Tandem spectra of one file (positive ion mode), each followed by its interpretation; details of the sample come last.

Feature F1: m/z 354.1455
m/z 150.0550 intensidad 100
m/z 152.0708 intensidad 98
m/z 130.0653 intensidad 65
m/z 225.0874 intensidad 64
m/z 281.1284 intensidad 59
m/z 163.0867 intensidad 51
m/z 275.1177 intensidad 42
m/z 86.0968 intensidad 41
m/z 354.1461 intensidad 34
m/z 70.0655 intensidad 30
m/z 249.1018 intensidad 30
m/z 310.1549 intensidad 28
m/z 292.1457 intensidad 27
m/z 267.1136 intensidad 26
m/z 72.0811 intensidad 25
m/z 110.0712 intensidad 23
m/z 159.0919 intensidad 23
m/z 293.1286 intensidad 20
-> Likely formula C19H19N3O4 ([M+H]+, ion C19H20N3O4+). Observed at 2.4 min.
Peak formulas, by exact mass: 70.0655 C4H8N+ | 72.0811 C4H10N+ | 86.0968 C5H12N+ | 110.0712 C5H8N3+ | 130.0653 C9H8N+ | 150.0550 C8H8NO2+ | 152.0708 C8H10NO2+ | 159.0919 C10H11N2+ | 163.0867 C9H11N2O+ | 225.0874 C10H13N2O4+ | 249.1018 C16H13N2O+ | 267.1136 C16H15N2O2+ loss of C3H5NO2 | 275.1177 C18H15N2O+ loss of CH5NO3 | 281.1284 C17H17N2O2+ loss of C2H3NO2 | 292.1457 C18H18N3O+ loss of CH2O3 | 293.1286 C18H17N2O2+ loss of CH3NO2 | 310.1549 C18H20N3O2+ loss of CO2 | 354.1461 precursor
Candidates for C19H19N3O4 [M+H]+, with the chance of each: Cc1ncc(CO)c(C2NC(C(=O)O)Cc3c2[nH]c2ccccc32)c1O: 0.46 | Cc1ncc(CO)c(C=NC(Cc2c[nH]c3ccccc23)C(=O)O)c1O: 0.09 | O=C(O)C1=CC(=CC=NC(Cc2c[nH]c3ccccc23)C(=O)O)CCN1: 0.03 | none of these: 0.42

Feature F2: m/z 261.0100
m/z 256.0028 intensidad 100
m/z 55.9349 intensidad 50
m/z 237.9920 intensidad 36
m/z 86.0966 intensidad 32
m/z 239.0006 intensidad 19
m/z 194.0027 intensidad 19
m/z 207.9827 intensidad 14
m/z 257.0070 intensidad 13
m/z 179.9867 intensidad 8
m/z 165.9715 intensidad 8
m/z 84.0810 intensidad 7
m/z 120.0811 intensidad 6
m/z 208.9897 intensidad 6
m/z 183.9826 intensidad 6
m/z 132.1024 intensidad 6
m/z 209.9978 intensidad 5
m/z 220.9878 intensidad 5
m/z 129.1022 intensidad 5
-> Probably not a sample metabolite as such: iron adduct ion, FeC11H11NO3+. Observed at 2.5 min.

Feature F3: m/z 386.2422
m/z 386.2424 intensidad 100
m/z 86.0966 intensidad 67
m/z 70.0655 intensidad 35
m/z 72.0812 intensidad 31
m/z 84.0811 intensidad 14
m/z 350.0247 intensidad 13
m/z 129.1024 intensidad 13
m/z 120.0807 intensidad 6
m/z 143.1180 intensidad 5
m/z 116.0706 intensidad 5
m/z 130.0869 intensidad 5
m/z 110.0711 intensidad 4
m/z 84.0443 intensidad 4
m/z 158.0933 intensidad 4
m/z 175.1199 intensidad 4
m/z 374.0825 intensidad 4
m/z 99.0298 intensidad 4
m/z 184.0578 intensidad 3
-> Ion formula probably C20H33N3NaO3+. Another ion of the same compound would help confirm this. Observed at 2.5 min.
Peak formulas, by exact mass: 70.0655 C4H8N+ | 72.0812 C4H10N+ | 84.0443 C4H6NO+ | 84.0811 C5H10N+ | 86.0966 C5H12N+ | 110.0711 C5H8N3+ | 116.0706 C5H10NO2+ | 120.0807 C8H10N+ | 129.1024 C6H13N2O+ | 130.0869 C6H12NO2+ | 143.1180 C7H15N2O+ | 175.1199 C9H16N2Na+ | 386.2424 precursor

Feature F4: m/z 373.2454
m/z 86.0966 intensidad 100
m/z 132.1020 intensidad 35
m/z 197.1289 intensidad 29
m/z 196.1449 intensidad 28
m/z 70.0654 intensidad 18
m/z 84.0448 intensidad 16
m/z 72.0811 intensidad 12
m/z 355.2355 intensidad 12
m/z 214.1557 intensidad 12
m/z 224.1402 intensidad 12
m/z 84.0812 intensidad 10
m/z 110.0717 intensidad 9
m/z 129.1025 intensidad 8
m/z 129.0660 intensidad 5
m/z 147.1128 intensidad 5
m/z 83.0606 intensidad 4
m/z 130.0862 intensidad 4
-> Tentatively Gln-Leu-Ile, CCC(C)C(NC(=O)C(CC(C)C)NC(=O)C(N)CCC(N)=O)C(=O)O or a related isomer (C17H32N4O5, [M+H]+). Observed at 2.6 min.
Peak formulas, by exact mass: 70.0654 C4H8N+ | 72.0811 C4H10N+ | 83.0606 C4H7N2+ | 84.0448 C4H6NO+ | 84.0812 C5H10N+ | 86.0966 C5H12N+ | 110.0717 C5H8N3+ | 129.0660 C5H9N2O2+ | 129.1025 C6H13N2O+ | 130.0862 C6H12NO2+ | 132.1020 C6H14NO2+ | 147.1128 C6H15N2O2+ | 196.1449 C10H18N3O+ | 197.1289 C10H17N2O2+ | 214.1557 C10H20N3O2+ | 224.1402 C11H18N3O2+ | 355.2355 C17H31N4O4+ loss of H2O
Candidates for C17H32N4O5 [M+H]+, with the chance of each: Gln-Ile-Leu, CCC(C)C(NC(=O)C(N)CCC(N)=O)C(=O)NC(CC(C)C)C(=O)O: 0.08 | Gln-Leu-Ile, CCC(C)C(NC(=O)C(CC(C)C)NC(=O)C(N)CCC(N)=O)C(=O)O: 0.05 | Gln-Leu-Leu, CC(C)CC(NC(=O)C(CC(C)C)NC(=O)C(N)CCC(N)=O)C(=O)O: 0.05 | none of these: 0.82

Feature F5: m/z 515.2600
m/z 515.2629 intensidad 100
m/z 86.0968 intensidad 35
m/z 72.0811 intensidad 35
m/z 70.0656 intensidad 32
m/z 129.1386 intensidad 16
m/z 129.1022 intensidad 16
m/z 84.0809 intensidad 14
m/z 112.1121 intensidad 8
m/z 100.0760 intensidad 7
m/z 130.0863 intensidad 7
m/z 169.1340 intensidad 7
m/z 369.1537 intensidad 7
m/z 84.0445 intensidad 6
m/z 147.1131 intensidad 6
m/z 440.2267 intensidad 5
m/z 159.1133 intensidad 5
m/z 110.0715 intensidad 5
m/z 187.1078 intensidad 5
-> Candidate ion formulas, none certain: C24H39N2O10+ 0.58. Under C24H39N2O10+: fragments: 440.2267 C22H34NO8+, 369.1537 C18H25O8+, 187.1078 C8H15N2O3+, 169.1340 C9H17N2O+, 159.1133 C7H15N2O2+, 147.1131 C6H15N2O2+, 130.0863 C6H12NO2+, 129.1386 C7H17N2+, 129.1022 C6H13N2O+, 112.1121 C7H14N+, 100.0760 C5H10NO+, 86.0968 C5H12N+, 84.0809 C5H10N+, 84.0445 C4H6NO+, 72.0811 C4H10N+, 70.0656 C4H8N+. Observed at 2.6 min.

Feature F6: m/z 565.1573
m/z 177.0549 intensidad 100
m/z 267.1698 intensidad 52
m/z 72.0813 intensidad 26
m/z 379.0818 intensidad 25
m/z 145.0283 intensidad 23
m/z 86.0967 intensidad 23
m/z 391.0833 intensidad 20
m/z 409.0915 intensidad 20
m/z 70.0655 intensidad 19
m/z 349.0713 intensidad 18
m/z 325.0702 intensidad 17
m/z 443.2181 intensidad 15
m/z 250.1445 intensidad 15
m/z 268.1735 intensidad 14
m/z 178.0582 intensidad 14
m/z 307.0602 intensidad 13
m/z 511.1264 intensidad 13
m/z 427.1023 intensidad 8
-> Neutral losses: 3 H2O to 511.1264. Low-mass fragments fit 86.0967 C5H12N+, 72.0813 C4H10N+, 70.0655 C4H8N+. Observed at 2.6 min.

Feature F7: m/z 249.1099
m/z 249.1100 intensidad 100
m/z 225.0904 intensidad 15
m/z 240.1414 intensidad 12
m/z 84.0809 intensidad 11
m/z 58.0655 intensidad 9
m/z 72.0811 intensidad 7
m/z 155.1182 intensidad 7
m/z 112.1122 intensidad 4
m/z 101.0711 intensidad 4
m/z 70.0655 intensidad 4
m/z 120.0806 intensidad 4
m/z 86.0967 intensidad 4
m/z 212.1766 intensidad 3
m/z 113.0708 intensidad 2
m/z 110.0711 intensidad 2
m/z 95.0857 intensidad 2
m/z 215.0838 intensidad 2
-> Low-mass fragments fit 155.1182 C8H15N2O+, 120.0806 C8H10N+, 113.0708 C5H9N2O+, 112.1122 C7H14N+, 110.0711 C5H8N3+, 101.0711 C4H9N2O+, 95.0857 C7H11+, 86.0967 C5H12N+, 84.0809 C5H10N+, 72.0811 C4H10N+, 70.0655 C4H8N+, 58.0655 C3H8N+. Observed at 2.5 min.

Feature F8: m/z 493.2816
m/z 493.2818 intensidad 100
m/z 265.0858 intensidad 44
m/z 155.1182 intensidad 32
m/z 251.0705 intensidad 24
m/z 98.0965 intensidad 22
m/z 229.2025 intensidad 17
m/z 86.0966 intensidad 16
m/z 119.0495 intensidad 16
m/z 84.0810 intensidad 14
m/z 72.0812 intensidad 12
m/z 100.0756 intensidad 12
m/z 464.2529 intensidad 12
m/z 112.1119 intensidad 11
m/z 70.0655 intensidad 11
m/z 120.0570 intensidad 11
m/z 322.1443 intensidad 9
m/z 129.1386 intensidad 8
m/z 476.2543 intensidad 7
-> Tentatively O=C1C2c3cc(ccc3OC2c2ccc(O)cc2)C2CC(O)=NCCCN1CCCCNCCCN2 or a related isomer (C28H36N4O4, [M+H]+). Observed at 2.5 min.
Peak formulas, by exact mass: 70.0655 C4H8N+ | 72.0812 C4H10N+ | 84.0810 C5H10N+ | 86.0966 C5H12N+ | 98.0965 C6H12N+ | 100.0756 C5H10NO+ | 112.1119 C7H14N+ | 119.0495 C8H7O+ | 120.0570 C8H8O+• | 129.1386 C7H17N2+ | 155.1182 C8H15N2O+ | 229.2025 C11H25N4O+ | 251.0705 C16H11O3+ | 265.0858 C17H13O3+ | 322.1443 C20H20NO3+ | 464.2529 C27H34N3O4+ loss of CH3N | 476.2543 C28H34N3O4+ loss of NH3 | 493.2818 precursor
Candidates for C28H36N4O4 [M+H]+, with the chance of each: O=C1C2c3cc(ccc3OC2c2ccc(O)cc2)C2CC(O)=NCCCN1CCCCNCCCN2: 0.37 | O=C1CC2NCCCNCCCCN(CCCN1)C(=O)C=Cc1ccc(O)c(c1)Oc1ccc2cc1: 0.06 | O=C1CC2NCCCCNCCCN(CCCN1)C(=O)C1c3cc2ccc3OC1c1ccc(O)cc1: 0.04 | O=C1CC2NCCCNCCCCN(CCCN1)C(=O)C1c3c(cccc32)OC1c1ccc(O)cc1: 0.04 | none of these: 0.49

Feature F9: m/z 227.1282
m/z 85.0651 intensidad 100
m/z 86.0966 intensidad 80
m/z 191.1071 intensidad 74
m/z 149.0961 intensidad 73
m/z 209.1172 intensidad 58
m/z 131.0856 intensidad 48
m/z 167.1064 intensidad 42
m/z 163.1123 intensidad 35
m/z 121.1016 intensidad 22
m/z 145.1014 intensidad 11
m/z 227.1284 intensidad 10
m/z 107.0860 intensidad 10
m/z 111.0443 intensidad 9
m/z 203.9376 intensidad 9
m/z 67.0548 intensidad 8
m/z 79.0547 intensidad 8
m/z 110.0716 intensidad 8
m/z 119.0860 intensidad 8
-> Neutral losses: H2O to 209.1172, 2 H2O to 191.1071, C2H4O2 to 167.1064, CH2O2 + H2O to 163.1123. Low-mass fragments fit 163.1123 C11H15O+, 121.1016 C9H13+, 119.0860 C9H11+, 111.0443 C6H7O2+, 107.0860 C8H11+, 86.0966 C5H12N+, 85.0651 C5H9O+, 79.0547 C6H7+, 67.0548 C5H7+. Observed at 2.4 min.

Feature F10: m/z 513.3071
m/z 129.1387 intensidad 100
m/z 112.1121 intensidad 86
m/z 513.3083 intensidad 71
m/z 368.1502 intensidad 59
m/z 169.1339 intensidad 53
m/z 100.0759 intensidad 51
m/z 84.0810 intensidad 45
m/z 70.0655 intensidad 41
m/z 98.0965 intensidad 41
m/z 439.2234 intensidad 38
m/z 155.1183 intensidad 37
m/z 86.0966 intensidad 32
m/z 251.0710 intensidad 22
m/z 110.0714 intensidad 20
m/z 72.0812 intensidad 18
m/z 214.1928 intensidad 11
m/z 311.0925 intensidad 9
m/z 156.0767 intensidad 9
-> Ion formula probably C28H41N4O5+. Another ion of the same compound would help confirm this. Observed at 2.5 min.
Peak formulas, by exact mass: 70.0655 C4H8N+ | 72.0812 C4H10N+ | 84.0810 C5H10N+ | 86.0966 C5H12N+ | 98.0965 C6H12N+ | 100.0759 C5H10NO+ | 110.0714 C5H8N3+ | 112.1121 C7H14N+ | 129.1387 C7H17N2+ | 155.1183 C8H15N2O+ | 156.0767 C6H10N3O2+ | 169.1339 C9H17N2O+ | 251.0710 C16H11O3+ | 311.0925 C18H15O5+ | 368.1502 C21H22NO5+ | 439.2234 C25H31N2O5+ loss of C3H10N2 | 513.3083 precursor

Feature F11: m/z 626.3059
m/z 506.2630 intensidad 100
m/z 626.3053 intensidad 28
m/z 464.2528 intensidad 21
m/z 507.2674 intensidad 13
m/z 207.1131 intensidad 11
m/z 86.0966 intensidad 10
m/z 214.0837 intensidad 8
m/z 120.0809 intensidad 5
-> Neutral losses: C6H10O5 to 464.2528. Low-mass fragments fit 86.0966 C5H12N+. Observed at 2.6 min.

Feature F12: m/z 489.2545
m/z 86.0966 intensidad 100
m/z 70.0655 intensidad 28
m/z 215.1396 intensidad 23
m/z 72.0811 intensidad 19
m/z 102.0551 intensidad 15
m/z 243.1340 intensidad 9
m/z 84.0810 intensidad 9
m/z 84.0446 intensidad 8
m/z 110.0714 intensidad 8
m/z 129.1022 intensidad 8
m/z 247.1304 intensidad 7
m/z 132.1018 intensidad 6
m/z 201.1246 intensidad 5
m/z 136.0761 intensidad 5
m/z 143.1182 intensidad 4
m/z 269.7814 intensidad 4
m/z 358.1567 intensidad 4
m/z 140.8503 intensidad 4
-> Likely formula C21H36N4O9 ([M+H]+, ion C21H37N4O9+). Observed at 2.4 min.
Peak formulas, by exact mass: 70.0655 C4H8N+ | 72.0811 C4H10N+ | 84.0446 C4H6NO+ | 84.0810 C5H10N+ | 86.0966 C5H12N+ | 102.0551 C4H8NO2+ | 110.0714 C5H8N3+ | 129.1022 C6H13N2O+ | 132.1018 C6H14NO2+ | 136.0761 C8H10NO+ | 143.1182 C7H15N2O+ | 201.1246 C9H17N2O3+ | 215.1396 C10H19N2O3+ | 243.1340 C11H19N2O4+ | 247.1304 C10H19N2O5+

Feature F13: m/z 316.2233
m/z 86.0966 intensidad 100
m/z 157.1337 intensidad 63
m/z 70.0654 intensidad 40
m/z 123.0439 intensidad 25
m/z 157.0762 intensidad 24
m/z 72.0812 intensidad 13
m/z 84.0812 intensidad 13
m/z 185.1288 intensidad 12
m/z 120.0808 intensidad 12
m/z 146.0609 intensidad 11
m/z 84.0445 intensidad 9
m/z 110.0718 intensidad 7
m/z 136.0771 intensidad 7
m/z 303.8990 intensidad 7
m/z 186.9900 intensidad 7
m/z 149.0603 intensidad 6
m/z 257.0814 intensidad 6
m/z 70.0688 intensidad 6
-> Tentatively Ala-Leu-Ile, CCC(C)C(NC(=O)C(CC(C)C)NC(=O)C(C)N)C(=O)O or a related isomer (C15H29N3O4, [M+H]+). Observed at 2.6 min.
Peak formulas, by exact mass: 70.0654 C4H8N+ | 72.0812 C4H10N+ | 84.0445 C4H6NO+ | 84.0812 C5H10N+ | 86.0966 C5H12N+ | 110.0718 C5H8N3+ | 120.0808 C8H10N+ | 123.0439 C7H7O2+ | 146.0609 C9H8NO+ | 149.0603 C9H9O2+ | 157.0762 C10H9N2+ | 157.1337 C8H17N2O+ | 185.1288 C9H17N2O2+

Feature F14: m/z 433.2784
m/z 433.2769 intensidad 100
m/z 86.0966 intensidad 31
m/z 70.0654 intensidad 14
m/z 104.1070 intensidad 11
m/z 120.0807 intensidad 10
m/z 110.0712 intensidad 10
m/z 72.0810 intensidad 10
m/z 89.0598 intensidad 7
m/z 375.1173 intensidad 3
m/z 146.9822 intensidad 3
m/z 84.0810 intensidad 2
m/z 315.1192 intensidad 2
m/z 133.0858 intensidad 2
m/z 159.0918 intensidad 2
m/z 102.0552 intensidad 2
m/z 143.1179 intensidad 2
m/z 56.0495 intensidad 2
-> Low-mass fragments fit 159.0918 C10H11N2+, 120.0807 C8H10N+, 110.0712 C5H8N3+, 104.1070 C5H14NO+, 102.0552 C4H8NO2+, 89.0598 C4H9O2+, 86.0966 C5H12N+, 84.0810 C5H10N+, 72.0810 C4H10N+, 70.0654 C4H8N+. Observed at 2.6 min.

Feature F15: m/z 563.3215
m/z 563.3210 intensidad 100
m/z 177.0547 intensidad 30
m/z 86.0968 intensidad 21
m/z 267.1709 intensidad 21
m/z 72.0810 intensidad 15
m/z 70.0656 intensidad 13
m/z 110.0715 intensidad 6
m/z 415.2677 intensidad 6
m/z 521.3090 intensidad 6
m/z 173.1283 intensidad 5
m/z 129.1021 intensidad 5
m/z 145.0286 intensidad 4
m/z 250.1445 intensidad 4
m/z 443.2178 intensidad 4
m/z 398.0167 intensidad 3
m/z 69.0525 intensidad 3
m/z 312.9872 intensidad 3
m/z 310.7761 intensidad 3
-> Likely formula C30H44N4O5 ([M+Na]+, ion C30H44N4NaO5+). Another ion of the same compound would help confirm this. Observed at 2.6 min.
Peak formulas, by exact mass: 70.0656 C4H8N+ | 72.0810 C4H10N+ | 86.0968 C5H12N+ | 110.0715 C5H8N3+ | 129.1021 C6H13N2O+ | 145.0286 C9H5O2+ | 173.1283 C8H17N2O2+ | 177.0547 C10H9O3+ | 250.1445 C14H20NO3+ | 267.1709 C14H23N2O3+ | 415.2677 C21H36N4NaO3+ | 521.3090 C28H42N4NaO4+ loss of C2H2O | 563.3210 precursor

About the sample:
Organism or sample type: Mus musculus
Acquired on: Q Exactive
Extract: methanol-water (1:1)
Method: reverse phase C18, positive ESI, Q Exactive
Project: ABX 3D Mouse Plates 1-16
Repository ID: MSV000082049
